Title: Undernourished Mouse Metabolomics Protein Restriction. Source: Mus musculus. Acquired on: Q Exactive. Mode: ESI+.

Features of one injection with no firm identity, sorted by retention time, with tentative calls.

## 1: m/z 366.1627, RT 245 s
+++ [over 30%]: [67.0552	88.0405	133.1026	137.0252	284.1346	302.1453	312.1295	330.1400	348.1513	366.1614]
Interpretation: Neutral losses: H2O to 348.1513, 2 H2O to 330.1400. Small ions: 133.1026 C10H13+, 88.0405 C3H6NO2+, 67.0552 C5H7+. Ranked ion formulas (unconfirmed): C22H25NO2P+, score 0.54; C21H21FN3O2+, score 0.45. The first would be C22H24NO2P as [M+H]+. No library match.

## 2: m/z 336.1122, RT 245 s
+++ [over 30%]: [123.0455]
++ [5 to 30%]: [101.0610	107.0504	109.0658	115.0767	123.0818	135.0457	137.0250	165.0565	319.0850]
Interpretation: Neutral losses: NH3 to 319.0850. Small ions: 123.0818 C8H11O+, 115.0767 C6H11O2+, 109.0658 C7H9O+, 107.0504 C7H7O+, 101.0610 C5H9O2+. No confident formula. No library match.

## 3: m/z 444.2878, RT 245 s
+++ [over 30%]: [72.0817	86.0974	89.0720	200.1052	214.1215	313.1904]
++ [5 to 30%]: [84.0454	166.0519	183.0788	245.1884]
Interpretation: Small ions: 89.0720 C3H9N2O+, 86.0974 C5H12N+, 84.0454 C4H6NO+, 72.0817 C4H10N+. Possible markers: 86.0974 (leucine or isoleucine immonium), 84.0454 (glutamate or glutamine fragment). No confident formula. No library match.

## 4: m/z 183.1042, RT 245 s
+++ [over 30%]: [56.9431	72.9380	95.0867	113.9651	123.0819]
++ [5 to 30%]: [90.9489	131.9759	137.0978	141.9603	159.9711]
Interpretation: Neutral losses: CH2O2 to 137.0978, C2H4O2 to 123.0819. Small ions: 123.0819 C8H11O+, 95.0867 C7H11+. No confident formula. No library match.

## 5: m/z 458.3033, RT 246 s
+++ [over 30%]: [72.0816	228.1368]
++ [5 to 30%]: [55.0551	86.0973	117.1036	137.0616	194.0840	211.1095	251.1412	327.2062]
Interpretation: Small ions: 117.1036 C5H13N2O+, 86.0973 C5H12N+, 72.0816 C4H10N+, 55.0551 C4H7+. No confident formula. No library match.

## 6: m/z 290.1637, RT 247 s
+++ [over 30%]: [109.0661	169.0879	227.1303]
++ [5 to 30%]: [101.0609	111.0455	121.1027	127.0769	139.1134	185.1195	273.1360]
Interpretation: Neutral losses: NH3 to 273.1360. Small ions: 111.0455 C6H7O2+, 109.0661 C7H9O+, 101.0609 C5H9O2+. No confident formula. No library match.

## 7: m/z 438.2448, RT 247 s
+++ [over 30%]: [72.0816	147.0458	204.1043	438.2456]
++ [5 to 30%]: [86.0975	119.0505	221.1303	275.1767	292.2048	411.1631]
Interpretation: Small ions: 86.0975 C5H12N+, 72.0816 C4H10N+. No confident formula. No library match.

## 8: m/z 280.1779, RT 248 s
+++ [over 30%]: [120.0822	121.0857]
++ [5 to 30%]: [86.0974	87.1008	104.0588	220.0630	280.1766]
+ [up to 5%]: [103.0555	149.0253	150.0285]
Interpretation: Small ions: 120.0822 C8H10N+, 86.0974 C5H12N+. Possible markers: 120.0822 (phenylalanine immonium), 86.0974 (leucine or isoleucine immonium). Ranked ion formulas (unconfirmed): C12H26NO6+, score 0.31. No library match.

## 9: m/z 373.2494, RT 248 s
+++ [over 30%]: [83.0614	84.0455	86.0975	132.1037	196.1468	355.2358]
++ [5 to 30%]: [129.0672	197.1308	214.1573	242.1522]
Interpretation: Tentative composition C22H33N2O3+.
Peaks: 129.0672 C5H9N2O2+; 86.0975 C5H12N+; 84.0455 C4H6NO+; 83.0614 C4H7N2+

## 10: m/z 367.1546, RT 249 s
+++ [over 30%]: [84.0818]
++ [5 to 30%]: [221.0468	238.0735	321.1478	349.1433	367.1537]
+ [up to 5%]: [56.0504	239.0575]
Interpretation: Tentative composition C17H24ClN4O3+.
Peaks: 367.1537 C17H24ClN4O3+ (precursor); 349.1433 C17H22ClN4O2+ (H2O lost); 321.1478 C16H22ClN4O+ (CH2O2 lost); 238.0735 C11H13ClN3O+ (C6H11NO2 lost); 221.0468 C11H10ClN2O+ (C6H14N2O2 lost); 84.0818 C5H10N+

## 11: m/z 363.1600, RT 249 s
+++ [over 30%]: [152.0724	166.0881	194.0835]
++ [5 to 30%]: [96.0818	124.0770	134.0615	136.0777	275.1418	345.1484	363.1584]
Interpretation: Neutral losses: H2O to 345.1484. Small ions: 124.0770 C7H10NO+, 96.0818 C6H10N+. No confident formula. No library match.

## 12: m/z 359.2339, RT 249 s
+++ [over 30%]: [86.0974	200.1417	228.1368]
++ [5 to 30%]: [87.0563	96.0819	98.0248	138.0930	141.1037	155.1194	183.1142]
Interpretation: Small ions: 155.1194 C8H15N2O+, 141.1037 C7H13N2O+, 98.0248 C4H4NO2+, 96.0819 C6H10N+, 87.0563 C3H7N2O+, 86.0974 C5H12N+. Possible markers: 86.0974 (leucine or isoleucine immonium). No confident formula. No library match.

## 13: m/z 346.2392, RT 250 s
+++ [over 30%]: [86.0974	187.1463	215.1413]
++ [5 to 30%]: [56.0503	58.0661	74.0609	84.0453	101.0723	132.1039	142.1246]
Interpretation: Small ions: 101.0723 C4H9N2O+, 86.0974 C5H12N+, 84.0453 C4H6NO+, 74.0609 C3H8NO+, 58.0661 C3H8N+, 56.0503 C3H6N+. Possible markers: 86.0974 (leucine or isoleucine immonium). No confident formula. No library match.

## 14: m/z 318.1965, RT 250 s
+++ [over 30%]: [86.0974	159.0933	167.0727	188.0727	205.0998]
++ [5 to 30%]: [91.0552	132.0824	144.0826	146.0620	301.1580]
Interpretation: Small ions: 91.0552 C7H7+, 86.0974 C5H12N+. Possible markers: 86.0974 (leucine or isoleucine immonium). No confident formula. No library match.

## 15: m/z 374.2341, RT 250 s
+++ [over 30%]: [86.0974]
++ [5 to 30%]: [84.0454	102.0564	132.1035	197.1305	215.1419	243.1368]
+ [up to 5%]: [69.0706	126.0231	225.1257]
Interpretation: Small ions: 102.0564 C4H8NO2+, 86.0974 C5H12N+, 84.0454 C4H6NO+. Possible markers: 86.0974 (leucine or isoleucine immonium), 84.0454 (glutamate or glutamine fragment). No confident formula. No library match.
